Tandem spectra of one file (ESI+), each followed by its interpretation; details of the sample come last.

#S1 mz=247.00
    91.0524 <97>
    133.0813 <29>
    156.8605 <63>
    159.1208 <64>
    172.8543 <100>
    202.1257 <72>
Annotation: Reads as inorganic or metal-containing ion. A better scan would help confirm this. Estimated probability 0.78. RT = 7.5 min

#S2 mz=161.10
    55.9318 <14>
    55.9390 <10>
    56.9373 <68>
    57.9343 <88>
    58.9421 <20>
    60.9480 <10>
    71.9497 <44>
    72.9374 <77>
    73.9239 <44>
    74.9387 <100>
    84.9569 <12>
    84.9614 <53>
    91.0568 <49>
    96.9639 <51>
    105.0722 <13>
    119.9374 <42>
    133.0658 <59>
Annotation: Reads as inorganic or metal-containing ion. A better scan would help confirm this. Estimated probability 0.78. RT = 7.5 min

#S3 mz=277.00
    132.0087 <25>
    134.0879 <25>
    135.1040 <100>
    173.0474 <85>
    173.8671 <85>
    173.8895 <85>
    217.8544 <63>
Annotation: Reads as inorganic or metal-containing ion. A better scan would help confirm this. Estimated probability 0.78. RT = 7.5 min

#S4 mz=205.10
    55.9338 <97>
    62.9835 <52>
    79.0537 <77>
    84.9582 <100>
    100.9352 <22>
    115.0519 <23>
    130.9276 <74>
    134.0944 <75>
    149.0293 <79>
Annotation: Reads as inorganic or metal-containing ion. A better scan would help confirm this. Estimated probability 0.78. RT = 7.5 min

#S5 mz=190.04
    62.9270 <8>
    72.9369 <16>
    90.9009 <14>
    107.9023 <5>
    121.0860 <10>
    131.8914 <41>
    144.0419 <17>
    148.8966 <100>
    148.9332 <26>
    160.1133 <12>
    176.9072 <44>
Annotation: Reads as inorganic or metal-containing ion. Estimated probability 0.80. RT = 7.5 min

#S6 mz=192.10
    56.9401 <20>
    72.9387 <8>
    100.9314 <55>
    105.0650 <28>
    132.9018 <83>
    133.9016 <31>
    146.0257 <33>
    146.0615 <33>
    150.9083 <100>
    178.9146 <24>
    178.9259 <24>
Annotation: Reads as inorganic or metal-containing ion. A better scan would help confirm this. Estimated probability 0.78. RT = 7.5 min

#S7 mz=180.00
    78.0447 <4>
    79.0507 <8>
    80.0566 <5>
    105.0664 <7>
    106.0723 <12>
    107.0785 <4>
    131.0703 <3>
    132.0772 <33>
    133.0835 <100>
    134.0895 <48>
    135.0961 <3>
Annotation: Reads as inorganic or metal-containing ion. A better scan would help confirm this. Estimated probability 0.78. The spectrum may be mixed. RT = 7.5 min

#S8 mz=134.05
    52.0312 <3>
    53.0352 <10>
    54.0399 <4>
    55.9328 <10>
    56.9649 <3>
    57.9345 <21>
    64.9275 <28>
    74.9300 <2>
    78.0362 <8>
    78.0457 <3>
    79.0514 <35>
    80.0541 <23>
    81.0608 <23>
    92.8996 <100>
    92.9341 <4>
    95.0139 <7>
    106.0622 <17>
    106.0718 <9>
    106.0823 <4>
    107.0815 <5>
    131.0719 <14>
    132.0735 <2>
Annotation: Reads as inorganic or metal-containing ion. A better scan would help confirm this. Estimated probability 0.78. RT = 7.5 min

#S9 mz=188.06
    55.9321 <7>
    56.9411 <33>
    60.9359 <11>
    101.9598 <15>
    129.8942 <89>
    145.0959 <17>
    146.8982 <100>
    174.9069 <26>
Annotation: Reads as inorganic or metal-containing ion. Estimated probability 0.80. RT = 7.5 min

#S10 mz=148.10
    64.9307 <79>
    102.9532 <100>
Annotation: Reads as inorganic or metal-containing ion. A better scan would help confirm this. Estimated probability 0.78. RT = 7.5 min

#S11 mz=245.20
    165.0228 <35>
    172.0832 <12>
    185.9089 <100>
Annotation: Reads as inorganic or metal-containing ion. A better scan would help confirm this. Estimated probability 0.78. RT = 7.5 min

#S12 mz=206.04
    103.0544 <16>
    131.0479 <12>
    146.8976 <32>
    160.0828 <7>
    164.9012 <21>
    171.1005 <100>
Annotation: Reads as inorganic or metal-containing ion. A better scan would help confirm this. Estimated probability 0.78. RT = 7.5 min

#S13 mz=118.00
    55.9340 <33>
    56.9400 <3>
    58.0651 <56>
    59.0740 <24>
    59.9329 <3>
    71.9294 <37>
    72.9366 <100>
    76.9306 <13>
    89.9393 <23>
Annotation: Reads as inorganic or metal-containing ion. Estimated probability 0.80. RT = 7.5 min

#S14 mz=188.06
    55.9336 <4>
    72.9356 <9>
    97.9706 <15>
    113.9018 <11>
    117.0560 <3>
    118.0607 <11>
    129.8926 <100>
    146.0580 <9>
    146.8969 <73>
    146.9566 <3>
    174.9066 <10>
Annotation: Reads as inorganic or metal-containing ion. Estimated probability 0.80. RT = 7.5 min

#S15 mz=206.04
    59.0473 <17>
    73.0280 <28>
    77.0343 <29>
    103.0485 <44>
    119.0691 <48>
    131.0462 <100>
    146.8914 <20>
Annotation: Reads as inorganic or metal-containing ion. A better scan would help confirm this. Estimated probability 0.78. RT = 7.5 min

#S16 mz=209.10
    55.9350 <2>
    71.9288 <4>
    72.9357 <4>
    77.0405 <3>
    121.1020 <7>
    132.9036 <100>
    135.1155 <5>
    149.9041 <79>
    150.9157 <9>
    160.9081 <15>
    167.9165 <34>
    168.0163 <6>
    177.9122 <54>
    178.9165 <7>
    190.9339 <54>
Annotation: Reads as inorganic or metal-containing ion. Estimated probability 0.80. RT = 7.5 min

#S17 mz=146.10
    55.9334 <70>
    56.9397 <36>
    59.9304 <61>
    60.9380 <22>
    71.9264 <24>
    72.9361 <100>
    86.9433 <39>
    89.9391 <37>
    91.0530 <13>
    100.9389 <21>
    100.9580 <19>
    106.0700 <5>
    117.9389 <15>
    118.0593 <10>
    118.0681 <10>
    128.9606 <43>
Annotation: Reads as inorganic or metal-containing ion. Estimated probability 0.80. RT = 7.5 min

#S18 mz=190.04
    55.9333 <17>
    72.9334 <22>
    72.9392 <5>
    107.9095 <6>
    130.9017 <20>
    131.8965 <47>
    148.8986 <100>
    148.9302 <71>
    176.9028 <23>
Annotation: Reads as inorganic or metal-containing ion. Estimated probability 0.80. RT = 7.5 min

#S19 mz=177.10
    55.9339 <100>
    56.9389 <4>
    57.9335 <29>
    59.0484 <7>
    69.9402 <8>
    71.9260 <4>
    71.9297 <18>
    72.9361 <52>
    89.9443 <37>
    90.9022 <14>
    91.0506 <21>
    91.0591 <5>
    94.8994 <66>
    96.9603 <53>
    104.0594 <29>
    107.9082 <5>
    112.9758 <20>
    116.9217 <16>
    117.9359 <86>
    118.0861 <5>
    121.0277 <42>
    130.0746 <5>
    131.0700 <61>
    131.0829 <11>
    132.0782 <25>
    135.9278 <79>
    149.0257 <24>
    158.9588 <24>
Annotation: No formula scored well. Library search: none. RT = 7.5 min

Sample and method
Species: Mus musculus
Instrument: ABI Sciex 5600 TripleTOF
Preparation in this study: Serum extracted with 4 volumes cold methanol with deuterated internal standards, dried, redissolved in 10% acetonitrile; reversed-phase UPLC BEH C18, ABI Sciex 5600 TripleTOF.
Sample metadata: material: serum; treatment: untreated control; genotype: wild type; chromatography: Reversed phase; ACQUITY UPLC BEH C18 (100 x 2.1mm,1.7um)
Dataset: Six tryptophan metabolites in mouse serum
